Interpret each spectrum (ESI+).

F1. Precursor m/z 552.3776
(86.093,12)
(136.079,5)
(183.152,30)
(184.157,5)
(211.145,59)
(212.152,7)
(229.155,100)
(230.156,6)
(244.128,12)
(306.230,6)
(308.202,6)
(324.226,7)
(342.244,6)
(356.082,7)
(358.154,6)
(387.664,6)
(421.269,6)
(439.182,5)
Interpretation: C28H50N5O6+; most likely C28H49N5O6 as [M+H]+. No structure assigned. RT = 176 s.
Ranked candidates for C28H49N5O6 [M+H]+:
CC(C)CC(N)C(=O)N1CCCC1C(=O)NC(CC(C)C)C(=O)N1CCCC1C(=O)NC(CC(C)C)C(=O)O (15%)
CCC(C)C(N)C(=O)N1CCCC1C(=O)NC(C(=O)N1CCCC1C(=O)NC(C(=O)O)C(C)CC)C(C)CC (in silico) (3%)
none of these (82%)
Peaks:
211.145 C11H19N2O2+
229.155 C11H21N2O3+
342.244 C22H32NO2+
421.269 C23H37N2O5+

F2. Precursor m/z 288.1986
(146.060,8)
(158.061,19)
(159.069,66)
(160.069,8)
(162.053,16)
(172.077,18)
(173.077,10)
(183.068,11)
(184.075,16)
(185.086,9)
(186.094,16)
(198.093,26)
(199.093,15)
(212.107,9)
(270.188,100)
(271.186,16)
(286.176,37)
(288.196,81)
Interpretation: Tentative composition C18H26NO2+. RT = 227 s.
Peaks:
146.060 C9H8NO+
158.061 C10H8NO+
172.077 C11H10NO+
270.188 C18H24NO+
288.196 C18H26NO2+ precursor

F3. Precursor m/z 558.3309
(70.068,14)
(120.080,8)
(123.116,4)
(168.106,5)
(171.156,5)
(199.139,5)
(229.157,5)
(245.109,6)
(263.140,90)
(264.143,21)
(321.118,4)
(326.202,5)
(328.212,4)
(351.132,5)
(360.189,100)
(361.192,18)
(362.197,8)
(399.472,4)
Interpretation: Likely CC(C)C(N)C(=O)NC(C(=O)N1CCCC1C(=O)N1CCCC1C(=O)NC(Cc1ccccc1)C(=O)O)C(C)C or a close isomer (C29H43N5O6, [M+H]+). Class: Polypeptides. RT = 159 s.
Ranked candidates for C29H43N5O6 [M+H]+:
CC(C)C(N)C(=O)NC(C(=O)N1CCCC1C(=O)N1CCCC1C(=O)NC(Cc1ccccc1)C(=O)O)C(C)C (75%)
none of these (25%)
Peaks:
120.080 C8H10N+
123.116 C9H15+
245.109 C17H13N2+
263.140 C14H19N2O3+
321.118 C14H17N4O5+
326.202 C11H28N5O6+
351.132 C15H19N4O6+

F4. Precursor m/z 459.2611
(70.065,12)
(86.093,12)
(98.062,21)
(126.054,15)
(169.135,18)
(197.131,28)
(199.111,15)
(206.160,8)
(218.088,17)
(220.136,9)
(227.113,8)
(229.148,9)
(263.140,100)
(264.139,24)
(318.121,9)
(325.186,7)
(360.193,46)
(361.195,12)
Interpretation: Tentative composition C24H35N4O5+. RT = 139 s.
Ranked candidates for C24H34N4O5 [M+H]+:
CC(C)C(N)C(=O)N1CCCC1C(=O)N1CCCC1C(=O)NC(Cc1ccccc1)C(=O)O (in silico) (11%)
none of these (89%)
Peaks:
70.065 C4H8N+
98.062 C5H8NO+
126.054 C6H8NO2+
169.135 C9H17N2O+
199.111 C14H15O+
220.136 C13H18NO2+
227.113 C9H15N4O3+
264.139 C18H18NO+
325.186 C15H25N4O4+
360.193 C19H26N3O4+

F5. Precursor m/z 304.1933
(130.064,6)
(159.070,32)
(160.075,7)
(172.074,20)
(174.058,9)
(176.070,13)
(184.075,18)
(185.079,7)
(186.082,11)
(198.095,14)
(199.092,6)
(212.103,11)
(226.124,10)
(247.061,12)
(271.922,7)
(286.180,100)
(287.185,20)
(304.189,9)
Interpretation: Tentative composition C18H26NO3+. RT = 236 s.
Peaks:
130.064 C9H8N+
172.074 C11H10NO+
176.070 C10H10NO2+
226.124 C15H16NO+
286.180 C18H24NO2+
304.189 C18H26NO3+ precursor

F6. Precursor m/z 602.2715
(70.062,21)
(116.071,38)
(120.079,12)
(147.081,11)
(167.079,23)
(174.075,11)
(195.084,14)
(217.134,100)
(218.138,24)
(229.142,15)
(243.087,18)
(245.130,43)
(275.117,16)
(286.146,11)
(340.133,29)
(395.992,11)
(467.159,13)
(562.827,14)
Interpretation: Tentative composition C29H40N5O7S+. A better scan would help confirm this. RT = 172 s.
Ranked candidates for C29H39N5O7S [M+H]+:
CSCCC(NC(=O)C1CCC(=O)N1)C(=O)N1CCCC1C(=O)NC(Cc1ccccc1)C(=O)N1CCCC1C(=O)O (in silico) (14%)
none of these (86%)
Peaks:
116.071 C5H10NO2+
120.079 C8H10N+
147.081 C10H11O+
174.075 C7H12NO4+
195.084 C11H15OS+
217.134 C13H17N2O+

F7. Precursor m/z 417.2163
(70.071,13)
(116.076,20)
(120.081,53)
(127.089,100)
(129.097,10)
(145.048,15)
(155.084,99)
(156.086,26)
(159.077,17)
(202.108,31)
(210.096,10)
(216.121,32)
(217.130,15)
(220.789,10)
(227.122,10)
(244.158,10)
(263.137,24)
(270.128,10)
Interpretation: C21H29N4O5+; most likely C21H28N4O5 as [M+H]+. No structure assigned. Class: Polypeptides. A better scan would help confirm this. RT = 138 s.
Ranked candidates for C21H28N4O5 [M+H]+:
NCC(=O)N1CCCC1C(=O)NC(Cc1ccccc1)C(=O)N1CCCC1C(=O)O (in silico) (12%)
none of these (88%)
Peaks:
120.081 C8H10N+
155.084 C12H11+
159.077 C6H11N2O3+
202.108 C9H16NO4+
217.130 C8H17N4O3+
270.128 C20H16N+

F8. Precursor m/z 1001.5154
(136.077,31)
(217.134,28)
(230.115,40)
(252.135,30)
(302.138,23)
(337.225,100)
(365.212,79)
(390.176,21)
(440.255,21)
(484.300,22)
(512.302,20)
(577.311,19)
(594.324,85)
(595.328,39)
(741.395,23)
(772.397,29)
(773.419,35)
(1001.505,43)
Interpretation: Tentative composition C50H69N10O12+. RT = 166 s.
Ranked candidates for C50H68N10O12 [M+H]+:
CCC(C)C(NC(=O)C1CCCN1C(=O)CNC(=O)C1CCCN1C(=O)C(Cc1ccccc1)NC(=O)C1CCCN1C(=O)C(N)Cc1ccc(O)cc1)C(=O)N1CCCC1C(=O)NC(CC(N)=O)C(=O)O (22%)
none of these (78%)
Peaks:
136.077 C8H10NO+
217.134 C13H17N2O+
252.135 C12H18N3O3+
1001.505 C50H69N10O12+ precursor

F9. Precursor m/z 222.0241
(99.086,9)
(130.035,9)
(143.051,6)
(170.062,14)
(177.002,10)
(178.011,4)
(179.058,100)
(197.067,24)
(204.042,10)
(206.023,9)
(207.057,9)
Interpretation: Probably not a sample metabolite as such: calcium adduct ion, CaC9H12NOS+. RT = 196 s

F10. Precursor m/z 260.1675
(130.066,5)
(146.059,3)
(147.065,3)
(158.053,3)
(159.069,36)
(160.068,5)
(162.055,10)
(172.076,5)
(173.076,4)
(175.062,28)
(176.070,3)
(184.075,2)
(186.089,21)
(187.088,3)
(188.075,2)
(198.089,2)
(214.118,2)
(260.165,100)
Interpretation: Probably not a sample metabolite as such: calcium adduct ion, CaC15H26N+. RT = 211 s

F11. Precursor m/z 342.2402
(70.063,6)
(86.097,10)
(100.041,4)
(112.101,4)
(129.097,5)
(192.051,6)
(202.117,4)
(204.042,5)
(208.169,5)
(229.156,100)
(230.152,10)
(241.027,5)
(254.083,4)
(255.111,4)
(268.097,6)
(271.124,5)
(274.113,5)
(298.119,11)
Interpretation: [M+H]+ of C17H31N3O4; a weak lead is diprotin A, CCC(C)C(N)C(=O)N1CCCC1C(=O)NC(C(=O)O)C(C)CC or something close to it. RT = 135 s.
Ranked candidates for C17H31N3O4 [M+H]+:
diprotin A, CCC(C)C(N)C(=O)N1CCCC1C(=O)NC(C(=O)O)C(C)CC (34%)
none of these (66%)
Peaks:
70.063 C4H8N+
86.097 C5H12N+
100.041 C4H6NO2+
202.117 C8H16N3O3+
208.169 C13H22NO+

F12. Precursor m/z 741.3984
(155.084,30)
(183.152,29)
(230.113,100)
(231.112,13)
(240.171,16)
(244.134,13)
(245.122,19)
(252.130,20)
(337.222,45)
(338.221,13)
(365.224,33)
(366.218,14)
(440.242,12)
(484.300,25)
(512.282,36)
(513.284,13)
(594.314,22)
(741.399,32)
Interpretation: [M+H]+ of C36H52N8O9; a weak lead is CCC(C)C(NC(=O)C1CCCN1C(=O)CNC(=O)C1CCCN1C(=O)C(N)Cc1ccccc1)C(=O)N1CCCC1C(=O)NC(CC(N)=O)C(=O)O or something close to it. RT = 147 s.
Ranked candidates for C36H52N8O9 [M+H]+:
CCC(C)C(NC(=O)C1CCCN1C(=O)CNC(=O)C1CCCN1C(=O)C(N)Cc1ccccc1)C(=O)N1CCCC1C(=O)NC(CC(N)=O)C(=O)O (56%)
CC(C)CC(NC(=O)C1CCCN1C(=O)CNC(=O)C1CCCN1C(=O)C(N)Cc1ccccc1)C(=O)N1CCCC1C(=O)NC(CC(N)=O)C(=O)O (in silico) (3%)
none of these (41%)
Peaks:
155.084 C12H11+
240.171 C12H22N3O2+
252.130 C7H18N5O5+
741.399 C36H53N8O9+ precursor

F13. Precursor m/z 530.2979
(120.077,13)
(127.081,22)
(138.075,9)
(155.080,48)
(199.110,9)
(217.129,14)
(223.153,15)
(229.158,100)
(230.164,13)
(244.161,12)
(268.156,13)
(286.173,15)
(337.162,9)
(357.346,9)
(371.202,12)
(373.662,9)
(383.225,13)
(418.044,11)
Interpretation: [M+H]+ of C27H39N5O6; a weak lead is CCC(C)C(NC(=O)C1CCCN1C(=O)CNC(=O)C1CCCN1C(=O)C(N)Cc1ccccc1)C(=O)O or something close to it. Class: Polypeptides. A better scan would help confirm this. RT = 145 s.
Ranked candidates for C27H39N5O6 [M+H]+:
CCC(C)C(NC(=O)C1CCCN1C(=O)CNC(=O)C1CCCN1C(=O)C(N)Cc1ccccc1)C(=O)O (33%)
CC(C)CC(NC(=O)C1CCCN1C(=O)CNC(=O)C1CCCN1C(=O)C(N)Cc1ccccc1)C(=O)O (in silico) (7%)
CCC(C)C(NC(=O)C1CCCN1C(=O)C(Cc1ccccc1)NC(=O)C1CCCN1C(=O)CN)C(=O)O (3%)
none of these (57%)
Peaks:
120.077 C3H10N3O2+
138.075 C4H12NO4+
217.129 C8H17N4O3+
229.158 C16H21O+
230.164 C14H20N3+

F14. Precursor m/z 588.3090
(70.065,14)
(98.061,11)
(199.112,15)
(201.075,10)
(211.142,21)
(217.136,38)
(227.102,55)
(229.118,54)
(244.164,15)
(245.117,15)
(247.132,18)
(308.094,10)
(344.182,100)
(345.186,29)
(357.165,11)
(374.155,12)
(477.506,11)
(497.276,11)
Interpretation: C29H42N5O8+; most likely C29H41N5O8 as [M+H]+. No structure assigned. A better scan would help confirm this. RT = 153 s.
Peaks:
70.065 C4H8N+
98.061 C5H8NO+
199.112 C14H15O+
217.136 C13H17N2O+
227.102 C10H15N2O4+
229.118 C10H17N2O4+
244.164 C11H22N3O3+
245.117 C15H17O3+
247.132 C15H19O3+
357.165 C16H25N2O7+
374.155 C15H24N3O8+
497.276 C27H37N4O5+

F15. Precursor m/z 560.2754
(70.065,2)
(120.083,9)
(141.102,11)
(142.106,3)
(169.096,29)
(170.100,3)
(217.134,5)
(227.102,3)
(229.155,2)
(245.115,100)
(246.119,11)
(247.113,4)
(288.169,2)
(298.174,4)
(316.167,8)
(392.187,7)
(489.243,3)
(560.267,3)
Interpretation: Likely CC(N)C(=O)N1CCCC1C(=O)NC(Cc1ccccc1)C(=O)N1CCCC1C(=O)NC(CCC(=O)O)C(=O)O or a close isomer (C27H37N5O8, [M+H]+). Class: Polypeptides. RT = 136 s.
Ranked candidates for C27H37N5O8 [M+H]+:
CC(N)C(=O)N1CCCC1C(=O)NC(Cc1ccccc1)C(=O)N1CCCC1C(=O)NC(CCC(=O)O)C(=O)O (76%)
none of these (24%)
Peaks:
120.083 C8H10N+
141.102 C7H13N2O+
169.096 C8H13N2O2+
217.134 C13H17N2O+
392.187 C24H26NO4+
560.267 C27H38N5O8+ precursor

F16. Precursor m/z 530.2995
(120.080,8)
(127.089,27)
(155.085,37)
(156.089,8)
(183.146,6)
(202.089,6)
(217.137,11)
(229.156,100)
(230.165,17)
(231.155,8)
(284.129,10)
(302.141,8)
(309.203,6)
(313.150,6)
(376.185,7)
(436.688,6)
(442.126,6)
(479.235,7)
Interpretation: [M+H]+ of C27H39N5O6; a weak lead is CCC(C)C(NC(=O)C1CCCN1C(=O)CNC(=O)C1CCCN1C(=O)C(N)Cc1ccccc1)C(=O)O or something close to it. Class: Polypeptides. A better scan would help confirm this. RT = 174 s.
Ranked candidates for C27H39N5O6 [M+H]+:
CCC(C)C(NC(=O)C1CCCN1C(=O)CNC(=O)C1CCCN1C(=O)C(N)Cc1ccccc1)C(=O)O (33%)
CC(C)CC(NC(=O)C1CCCN1C(=O)CNC(=O)C1CCCN1C(=O)C(N)Cc1ccccc1)C(=O)O (in silico) (7%)
CCC(C)C(NC(=O)C1CCCN1C(=O)C(Cc1ccccc1)NC(=O)C1CCCN1C(=O)CN)C(=O)O (3%)
none of these (57%)
Peaks:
120.080 C8H10N+
155.085 C12H11+
229.156 C11H21N2O3+
230.165 C14H20N3+
284.129 C17H18NO3+
302.141 C17H20NO4+
313.150 C13H21N4O5+
376.185 C19H26N3O5+

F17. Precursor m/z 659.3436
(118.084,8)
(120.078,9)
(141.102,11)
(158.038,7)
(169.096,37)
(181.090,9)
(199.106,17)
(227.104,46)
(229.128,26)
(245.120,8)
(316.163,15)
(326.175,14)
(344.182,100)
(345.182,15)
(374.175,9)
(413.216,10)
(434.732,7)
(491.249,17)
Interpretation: C32H47N6O9+; most likely C32H46N6O9 as [M+H]+. No structure assigned. A better scan would help confirm this. RT = 151 s.
Ranked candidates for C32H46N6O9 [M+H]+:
CC(N)C(=O)N1CCCC1C(=O)NC(Cc1ccccc1)C(=O)N1CCCC1C(=O)NC(CCC(=O)O)C(=O)NC(C(=O)O)C(C)C (in silico) (15%)
none of these (85%)
Peaks:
141.102 C7H13N2O+
169.096 C8H13N2O2+
229.128 C9H17N4O3+
326.175 C20H24NO3+

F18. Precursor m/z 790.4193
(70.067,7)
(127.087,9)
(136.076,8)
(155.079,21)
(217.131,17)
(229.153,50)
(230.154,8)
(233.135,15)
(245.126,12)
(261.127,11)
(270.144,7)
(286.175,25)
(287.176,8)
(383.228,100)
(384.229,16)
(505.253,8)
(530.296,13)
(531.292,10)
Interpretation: [M+H]+ of C41H55N7O9; a weak lead is CCC(C)C(NC(=O)C1CCCN1C(=O)CNC(=O)C1CCCN1C(=O)C(Cc1ccccc1)NC(=O)C1CCCN1C(=O)C(N)Cc1ccc(O)cc1)C(=O)O or something close to it. RT = 174 s.
Ranked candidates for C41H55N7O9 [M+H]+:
CCC(C)C(NC(=O)C1CCCN1C(=O)CNC(=O)C1CCCN1C(=O)C(Cc1ccccc1)NC(=O)C1CCCN1C(=O)C(N)Cc1ccc(O)cc1)C(=O)O (58%)
CC(C)CC(NC(=O)C1CCCN1C(=O)CNC(=O)C1CCCN1C(=O)C(Cc1ccccc1)NC(=O)C1CCCN1C(=O)C(N)Cc1ccc(O)cc1)C(=O)O (in silico) (3%)
none of these (39%)
Peaks:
127.087 C6H11N2O+
136.076 C8H10NO+
229.153 C11H21N2O3+
233.135 C7H17N6O3+
261.127 C19H17O+

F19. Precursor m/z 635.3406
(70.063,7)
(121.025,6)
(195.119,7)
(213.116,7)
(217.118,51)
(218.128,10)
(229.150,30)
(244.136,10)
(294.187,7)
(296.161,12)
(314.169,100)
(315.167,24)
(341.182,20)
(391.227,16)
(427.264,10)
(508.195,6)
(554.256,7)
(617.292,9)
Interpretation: Tentative composition C30H47N6O9+. A better scan would help confirm this. RT = 135 s.
Peaks:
70.063 C4H8N+
218.128 C12H16N3O+
244.136 C15H18NO2+
294.187 C20H24NO+
296.161 C14H22N3O4+
554.256 C28H36N5O7+

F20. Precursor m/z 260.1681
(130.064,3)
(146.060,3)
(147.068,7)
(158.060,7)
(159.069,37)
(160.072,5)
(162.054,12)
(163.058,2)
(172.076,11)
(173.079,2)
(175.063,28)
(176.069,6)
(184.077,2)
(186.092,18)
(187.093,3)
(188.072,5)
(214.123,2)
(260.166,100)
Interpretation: Probably not a sample metabolite as such: calcium adduct ion, CaC15H26N+. RT = 235 s

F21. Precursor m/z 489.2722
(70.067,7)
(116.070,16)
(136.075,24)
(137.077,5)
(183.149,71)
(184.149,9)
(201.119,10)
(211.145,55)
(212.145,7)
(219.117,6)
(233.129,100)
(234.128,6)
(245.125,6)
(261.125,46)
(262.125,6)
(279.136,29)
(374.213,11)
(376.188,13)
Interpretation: [M+H]+ of C25H36N4O6; a weak lead is CC(C)CC(N)C(=O)N1CCCC1C(=O)NC(Cc1ccc(O)cc1)C(=O)N1CCCC1C(=O)O or something close to it. Class: Polypeptides. RT = 139 s.
Ranked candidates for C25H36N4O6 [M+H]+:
CC(C)CC(N)C(=O)N1CCCC1C(=O)NC(Cc1ccc(O)cc1)C(=O)N1CCCC1C(=O)O (34%)
CCC(C)C(N)C(=O)N1CCCC1C(=O)NC(Cc1ccc(O)cc1)C(=O)N1CCCC1C(=O)O (in silico) (6%)
none of these (60%)
Peaks:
70.067 C4H8N+
116.070 C5H10NO2+
136.075 C8H10NO+
183.149 C10H19N2O+
211.145 C11H19N2O2+
212.145 C15H18N+
219.117 C17H15+
233.129 C13H17N2O2+
234.128 C17H16N+
262.125 C18H16NO+

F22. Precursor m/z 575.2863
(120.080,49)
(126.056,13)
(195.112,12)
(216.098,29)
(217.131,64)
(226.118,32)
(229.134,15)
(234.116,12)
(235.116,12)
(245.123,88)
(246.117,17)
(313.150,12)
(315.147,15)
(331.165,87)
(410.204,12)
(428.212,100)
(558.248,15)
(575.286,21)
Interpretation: [M+H]+ of C27H38N6O8; a weak lead is NC(=O)CCC(NC(=O)C1CCCN1C(=O)C1CCCN1C(=O)C(N)Cc1ccccc1)C(=O)NC(CO)C(=O)O or something close to it. Class: Polypeptides. A better scan would help confirm this. RT = 132 s.
Ranked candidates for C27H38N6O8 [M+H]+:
NC(=O)CCC(NC(=O)C1CCCN1C(=O)C1CCCN1C(=O)C(N)Cc1ccccc1)C(=O)NC(CO)C(=O)O (69%)
none of these (31%)
Peaks:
120.080 C8H10N+
126.056 C6H8NO2+
195.112 C10H15N2O2+
216.098 C8H14N3O4+
226.118 C10H16N3O3+
229.134 C14H17N2O+
246.117 C8H16N5O4+
575.286 C27H39N6O8+ precursor

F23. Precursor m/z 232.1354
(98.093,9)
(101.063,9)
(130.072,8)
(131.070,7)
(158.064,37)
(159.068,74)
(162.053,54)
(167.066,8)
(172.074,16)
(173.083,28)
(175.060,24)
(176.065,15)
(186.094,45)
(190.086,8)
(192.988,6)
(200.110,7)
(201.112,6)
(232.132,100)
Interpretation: C14H18NO2+; most likely C14H17NO2 as [M+H]+. No structure assigned. RT = 203 s

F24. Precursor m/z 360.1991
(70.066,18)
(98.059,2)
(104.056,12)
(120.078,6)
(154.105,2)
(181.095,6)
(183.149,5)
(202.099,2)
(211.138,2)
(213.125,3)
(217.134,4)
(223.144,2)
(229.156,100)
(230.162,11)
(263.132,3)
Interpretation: Tentative composition C16H30N3O4S+. A better scan would help confirm this. RT = 132 s.
Ranked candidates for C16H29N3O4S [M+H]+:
Met-Pro-Ile, CCC(C)C(NC(=O)C1CCCN1C(=O)C(N)CCSC)C(=O)O (21%)
Met-Pro-Leu, CSCCC(N)C(=O)N1CCCC1C(=O)NC(CC(C)C)C(=O)O (4%)
none of these (75%)
Peaks:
70.066 C4H8N+
120.078 C3H10N3O2+
181.095 C9H13N2O2+
183.149 C10H19N2O+
217.134 C13H17N2O+
229.156 C11H21N2O3+

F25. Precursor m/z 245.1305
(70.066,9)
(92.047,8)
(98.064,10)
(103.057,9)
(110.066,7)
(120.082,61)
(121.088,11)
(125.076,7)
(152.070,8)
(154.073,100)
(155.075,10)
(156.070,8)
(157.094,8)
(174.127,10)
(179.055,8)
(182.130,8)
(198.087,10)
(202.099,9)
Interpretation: [M+H]+ of C14H16N2O2; a weak lead is cyclo(L-Phe-D-Pro), O=C1NC(Cc2ccccc2)C(=O)N2CCCC12 or something close to it. RT = 137 s.
Ranked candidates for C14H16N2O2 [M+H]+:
cyclo(L-Phe-D-Pro), O=C1NC(Cc2ccccc2)C(=O)N2CCCC12 (56%)
none of these (44%)
Peaks:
70.066 C4H8N+
120.082 C8H10N+
152.070 C8H10NO2+
174.127 C12H16N+

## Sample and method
Organism or sample type: Pseudomonas aeruginosa
MS platform: microTOF LC
Sample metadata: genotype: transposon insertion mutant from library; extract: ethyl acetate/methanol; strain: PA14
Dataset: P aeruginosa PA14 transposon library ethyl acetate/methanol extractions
Keywords: proteomics
